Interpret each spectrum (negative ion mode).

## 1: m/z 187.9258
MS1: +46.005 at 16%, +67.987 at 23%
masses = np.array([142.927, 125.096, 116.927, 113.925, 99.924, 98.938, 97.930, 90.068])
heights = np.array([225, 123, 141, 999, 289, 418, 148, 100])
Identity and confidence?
Likely inorganic or metal-containing ion. Retention 49 s. Collision energy 21.5.

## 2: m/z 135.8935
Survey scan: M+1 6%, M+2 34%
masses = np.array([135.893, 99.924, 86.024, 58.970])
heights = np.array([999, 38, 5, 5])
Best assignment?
Likely inorganic or metal-containing ion. This scan alone may not settle the call. Retention 50 s. Collision energy 21.5.

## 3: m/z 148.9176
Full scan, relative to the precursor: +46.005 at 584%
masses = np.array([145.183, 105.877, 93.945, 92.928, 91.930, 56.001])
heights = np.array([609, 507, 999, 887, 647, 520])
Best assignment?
Likely inorganic or metal-containing ion. This scan alone may not settle the call. Retention 49 s. Collision energy 21.5.

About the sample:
Organism: Solanum lycopersicum
Acquired on: Thermo Q Exactive Plus Orbitrap
Preparation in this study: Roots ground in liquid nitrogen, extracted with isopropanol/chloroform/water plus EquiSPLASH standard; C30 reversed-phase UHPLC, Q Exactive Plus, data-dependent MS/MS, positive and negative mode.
Sample: strain: Moneymaker; extract: isopropanol/chloroform/methanol lipid extraction; treatment: control (no waterlogging); material: roots; method: C30 reversed phase, negative mode
Study: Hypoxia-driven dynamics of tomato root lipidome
